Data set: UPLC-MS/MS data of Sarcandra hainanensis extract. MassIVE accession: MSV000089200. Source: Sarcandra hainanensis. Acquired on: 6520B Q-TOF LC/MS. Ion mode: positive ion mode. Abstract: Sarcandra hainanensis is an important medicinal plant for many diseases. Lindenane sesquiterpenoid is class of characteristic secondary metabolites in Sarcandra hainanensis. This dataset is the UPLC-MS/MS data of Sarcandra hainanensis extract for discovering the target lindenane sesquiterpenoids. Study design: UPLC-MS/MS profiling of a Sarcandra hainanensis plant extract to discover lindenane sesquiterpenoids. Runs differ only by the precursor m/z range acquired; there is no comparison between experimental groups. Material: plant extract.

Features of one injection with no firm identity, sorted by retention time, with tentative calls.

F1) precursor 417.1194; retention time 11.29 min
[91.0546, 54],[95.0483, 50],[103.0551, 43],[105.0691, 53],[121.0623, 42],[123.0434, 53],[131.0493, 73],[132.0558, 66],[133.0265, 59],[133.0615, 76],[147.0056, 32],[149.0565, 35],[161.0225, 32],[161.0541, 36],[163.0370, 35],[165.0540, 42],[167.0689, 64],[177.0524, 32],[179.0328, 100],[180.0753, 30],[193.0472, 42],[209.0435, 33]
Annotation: Tentatively Clemiscosin D, COc1cc(C2Oc3c(c(OC)cc4ccc(=O)oc34)OC2CO)cc(OC)c1O or a related isomer (C21H20O9, [M+H]+). This scan alone may not settle the call.
Peaks:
- 91.0546: C7H7+
- 95.0483: C6H7O+
- 105.0691: C8H9+
- 123.0434: C7H7O2+
- 131.0493: C9H7O+
- 132.0558: C9H8O+•
- 133.0265: C8H5O2+
- 161.0225: C9H5O3+
- 163.0370: C9H7O3+
- 165.0540: C9H9O3+
- 167.0689: C9H11O3+
- 177.0524: C10H9O3+
- 179.0328: C9H7O4+
- 193.0472: C10H9O4+
- 209.0435: C10H9O5+
Ranked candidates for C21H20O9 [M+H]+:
- Cleomiscosin C, COc1cc(C2Oc3c(OC)cc4ccc(=O)oc4c3OC2CO)cc(OC)c1O 13%
- Clemiscosin D, COc1cc(C2Oc3c(c(OC)cc4ccc(=O)oc34)OC2CO)cc(OC)c1O 6%
- Aleuritin, COc1cc(C2Oc3c(OC)cc4oc(=O)ccc4c3OC2CO)cc(OC)c1O 4%
- something else 77%

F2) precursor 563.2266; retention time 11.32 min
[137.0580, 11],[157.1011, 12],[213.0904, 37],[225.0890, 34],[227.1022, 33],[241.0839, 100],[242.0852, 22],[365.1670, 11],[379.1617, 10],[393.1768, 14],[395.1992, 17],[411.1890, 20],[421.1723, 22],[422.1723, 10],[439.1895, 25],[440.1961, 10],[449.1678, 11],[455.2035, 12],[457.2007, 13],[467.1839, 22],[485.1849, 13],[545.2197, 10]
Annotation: Low-mass fragments fit 157.1011 C12H13+.

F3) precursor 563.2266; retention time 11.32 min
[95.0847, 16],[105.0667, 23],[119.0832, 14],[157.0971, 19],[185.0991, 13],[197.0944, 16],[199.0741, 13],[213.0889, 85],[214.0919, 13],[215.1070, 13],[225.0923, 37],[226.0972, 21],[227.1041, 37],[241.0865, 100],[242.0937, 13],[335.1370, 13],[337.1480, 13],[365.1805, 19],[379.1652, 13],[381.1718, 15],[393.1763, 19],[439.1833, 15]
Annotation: Low-mass fragments fit 95.0847 C7H11+.

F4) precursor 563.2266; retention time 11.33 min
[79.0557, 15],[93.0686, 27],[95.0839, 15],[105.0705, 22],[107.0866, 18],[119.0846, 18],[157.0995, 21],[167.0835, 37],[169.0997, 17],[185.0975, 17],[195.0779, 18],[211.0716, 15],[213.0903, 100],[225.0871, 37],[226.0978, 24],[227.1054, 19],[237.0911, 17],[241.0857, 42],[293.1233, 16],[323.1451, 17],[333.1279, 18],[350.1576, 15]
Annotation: Low-mass fragments fit 119.0846 C9H11+, 105.0705 C8H9+.

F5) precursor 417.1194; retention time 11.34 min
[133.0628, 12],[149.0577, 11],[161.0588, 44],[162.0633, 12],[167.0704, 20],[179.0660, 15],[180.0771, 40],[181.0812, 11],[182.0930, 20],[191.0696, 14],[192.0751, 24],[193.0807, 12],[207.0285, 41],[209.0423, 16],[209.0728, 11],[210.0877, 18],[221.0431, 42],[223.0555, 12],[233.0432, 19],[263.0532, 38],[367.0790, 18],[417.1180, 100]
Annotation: Tentatively Clemiscosin D, COc1cc(C2Oc3c(c(OC)cc4ccc(=O)oc34)OC2CO)cc(OC)c1O or a related isomer (C21H20O9, [M+H]+).
Peaks:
- 161.0588: C10H9O2+
- 167.0704: C9H11O3+
- 180.0771: C10H12O3+•
- 182.0930: C10H14O3+•
- 191.0696: C11H11O3+
- 207.0285: C10H7O5+
- 209.0423: C10H9O5+
- 210.0877: C11H14O4+•
- 221.0431: C11H9O5+
- 233.0432: C12H9O5+
- 263.0532: C13H11O6+
- 367.0790: C20H15O7+
- 417.1180: C21H21O9+ (precursor)
Ranked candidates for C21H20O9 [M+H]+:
- Cleomiscosin C, COc1cc(C2Oc3c(OC)cc4ccc(=O)oc4c3OC2CO)cc(OC)c1O 14%
- Clemiscosin D, COc1cc(C2Oc3c(c(OC)cc4ccc(=O)oc34)OC2CO)cc(OC)c1O 7%
- Aleuritin, COc1cc(C2Oc3c(OC)cc4oc(=O)ccc4c3OC2CO)cc(OC)c1O 4%
- something else 75%

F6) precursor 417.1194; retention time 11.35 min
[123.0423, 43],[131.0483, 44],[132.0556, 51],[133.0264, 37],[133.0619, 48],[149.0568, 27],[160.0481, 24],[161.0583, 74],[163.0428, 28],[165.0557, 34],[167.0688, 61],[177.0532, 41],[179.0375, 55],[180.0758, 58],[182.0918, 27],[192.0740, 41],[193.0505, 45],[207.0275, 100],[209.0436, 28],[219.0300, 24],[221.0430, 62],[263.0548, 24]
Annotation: Tentatively Clemiscosin D, COc1cc(C2Oc3c(c(OC)cc4ccc(=O)oc34)OC2CO)cc(OC)c1O or a related isomer (C21H20O9, [M+H]+). This scan alone may not settle the call.
Peaks:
- 123.0423: C7H7O2+
- 131.0483: C9H7O+
- 132.0556: C9H8O+•
- 161.0583: C10H9O2+
- 167.0688: C9H11O3+
- 177.0532: C10H9O3+
- 180.0758: C10H12O3+•
- 182.0918: C10H14O3+•
- 207.0275: C10H7O5+
- 209.0436: C10H9O5+
- 221.0430: C11H9O5+
- 263.0548: C13H11O6+
Ranked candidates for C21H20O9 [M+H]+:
- Cleomiscosin C, COc1cc(C2Oc3c(OC)cc4ccc(=O)oc4c3OC2CO)cc(OC)c1O 13%
- Clemiscosin D, COc1cc(C2Oc3c(c(OC)cc4ccc(=O)oc34)OC2CO)cc(OC)c1O 6%
- Aleuritin, COc1cc(C2Oc3c(OC)cc4oc(=O)ccc4c3OC2CO)cc(OC)c1O 4%
- something else 77%

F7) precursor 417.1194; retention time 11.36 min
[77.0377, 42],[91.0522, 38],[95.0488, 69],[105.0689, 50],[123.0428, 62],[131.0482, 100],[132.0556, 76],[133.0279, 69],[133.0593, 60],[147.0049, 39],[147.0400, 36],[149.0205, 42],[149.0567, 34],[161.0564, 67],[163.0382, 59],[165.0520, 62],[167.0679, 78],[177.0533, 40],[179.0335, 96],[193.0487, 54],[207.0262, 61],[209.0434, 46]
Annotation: Tentatively Clemiscosin D, COc1cc(C2Oc3c(c(OC)cc4ccc(=O)oc34)OC2CO)cc(OC)c1O or a related isomer (C21H20O9, [M+H]+). This scan alone may not settle the call.
Peaks:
- 77.0377: C6H5+
- 95.0488: C6H7O+
- 105.0689: C8H9+
- 123.0428: C7H7O2+
- 131.0482: C9H7O+
- 132.0556: C9H8O+•
- 133.0279: C8H5O2+
- 163.0382: C9H7O3+
- 177.0533: C10H9O3+
- 179.0335: C9H7O4+
- 193.0487: C10H9O4+
- 207.0262: C10H7O5+
- 209.0434: C10H9O5+
Ranked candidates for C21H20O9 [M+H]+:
- Cleomiscosin C, COc1cc(C2Oc3c(OC)cc4ccc(=O)oc4c3OC2CO)cc(OC)c1O 13%
- Clemiscosin D, COc1cc(C2Oc3c(c(OC)cc4ccc(=O)oc34)OC2CO)cc(OC)c1O 6%
- Aleuritin, COc1cc(C2Oc3c(OC)cc4oc(=O)ccc4c3OC2CO)cc(OC)c1O 4%
- something else 77%

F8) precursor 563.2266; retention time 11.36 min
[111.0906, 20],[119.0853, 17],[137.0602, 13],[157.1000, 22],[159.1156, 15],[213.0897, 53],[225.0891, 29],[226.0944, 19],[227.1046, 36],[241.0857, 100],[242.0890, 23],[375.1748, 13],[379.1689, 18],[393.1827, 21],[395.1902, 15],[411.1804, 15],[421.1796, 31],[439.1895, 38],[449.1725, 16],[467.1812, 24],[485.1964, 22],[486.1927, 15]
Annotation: Low-mass fragments fit 159.1156 C12H15+, 157.1000 C12H13+, 137.0602 C8H9O2+, 119.0853 C9H11+.

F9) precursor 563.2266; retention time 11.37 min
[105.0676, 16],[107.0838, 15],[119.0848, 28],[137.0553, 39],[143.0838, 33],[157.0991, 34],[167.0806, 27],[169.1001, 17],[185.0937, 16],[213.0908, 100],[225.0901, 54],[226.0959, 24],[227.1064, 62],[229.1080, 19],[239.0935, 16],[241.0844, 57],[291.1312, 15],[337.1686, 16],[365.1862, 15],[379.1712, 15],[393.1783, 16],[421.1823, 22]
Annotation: Low-mass fragments fit 169.1001 C13H13+, 119.0848 C9H11+.

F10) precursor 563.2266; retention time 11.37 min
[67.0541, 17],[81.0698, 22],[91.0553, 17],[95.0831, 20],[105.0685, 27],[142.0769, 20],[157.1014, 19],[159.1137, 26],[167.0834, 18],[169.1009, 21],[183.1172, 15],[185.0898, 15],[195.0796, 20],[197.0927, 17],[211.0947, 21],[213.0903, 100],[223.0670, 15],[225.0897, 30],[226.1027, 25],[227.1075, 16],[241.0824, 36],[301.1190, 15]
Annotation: Low-mass fragments fit 169.1009 C13H13+, 157.1014 C12H13+, 81.0698 C6H9+, 67.0541 C5H7+.

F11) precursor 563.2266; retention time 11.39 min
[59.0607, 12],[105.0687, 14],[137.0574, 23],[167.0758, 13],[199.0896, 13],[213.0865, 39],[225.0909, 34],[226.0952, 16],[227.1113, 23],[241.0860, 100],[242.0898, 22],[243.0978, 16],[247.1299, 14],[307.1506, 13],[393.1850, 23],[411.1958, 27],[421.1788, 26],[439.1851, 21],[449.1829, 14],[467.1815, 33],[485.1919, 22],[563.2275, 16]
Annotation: Low-mass fragments fit 59.0607 C2H7N2+.

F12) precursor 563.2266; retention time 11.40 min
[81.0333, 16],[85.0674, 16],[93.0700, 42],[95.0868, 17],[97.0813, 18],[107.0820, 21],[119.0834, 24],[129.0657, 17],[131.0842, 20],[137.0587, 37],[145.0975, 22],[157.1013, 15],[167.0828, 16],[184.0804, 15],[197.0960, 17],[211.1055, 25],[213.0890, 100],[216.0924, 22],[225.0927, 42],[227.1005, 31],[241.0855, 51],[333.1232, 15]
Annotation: Low-mass fragments fit 157.1013 C12H13+, 93.0700 C7H9+.

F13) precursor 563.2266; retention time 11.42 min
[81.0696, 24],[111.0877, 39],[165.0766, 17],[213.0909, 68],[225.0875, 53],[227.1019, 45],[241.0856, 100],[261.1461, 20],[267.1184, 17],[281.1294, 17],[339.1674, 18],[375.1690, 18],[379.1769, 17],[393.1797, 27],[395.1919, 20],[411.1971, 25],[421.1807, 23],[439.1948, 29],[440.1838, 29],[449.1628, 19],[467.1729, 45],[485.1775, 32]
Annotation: Ranked ion formulas (unconfirmed): C33H31N4O5+, score 0.10. Precursor loses C6H6 to 485.1775. Low-mass fragments fit 81.0696 C6H9+.

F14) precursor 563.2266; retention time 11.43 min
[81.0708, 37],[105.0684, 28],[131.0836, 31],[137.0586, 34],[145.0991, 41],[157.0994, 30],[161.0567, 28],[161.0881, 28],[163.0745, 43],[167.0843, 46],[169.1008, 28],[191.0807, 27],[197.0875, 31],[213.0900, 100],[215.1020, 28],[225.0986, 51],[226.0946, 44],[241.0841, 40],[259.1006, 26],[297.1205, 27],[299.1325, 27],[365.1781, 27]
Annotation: Low-mass fragments fit 169.1008 C13H13+.

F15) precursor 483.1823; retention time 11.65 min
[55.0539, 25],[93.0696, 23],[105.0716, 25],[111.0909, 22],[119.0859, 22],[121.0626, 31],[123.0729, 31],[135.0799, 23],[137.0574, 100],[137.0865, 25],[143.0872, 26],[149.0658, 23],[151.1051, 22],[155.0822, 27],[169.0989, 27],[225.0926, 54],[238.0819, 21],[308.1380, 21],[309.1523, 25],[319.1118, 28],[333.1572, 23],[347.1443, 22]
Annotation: Low-mass fragments fit 119.0859 C9H11+, 111.0909 C6H11N2+, 93.0696 C7H9+, 55.0539 C4H7+.
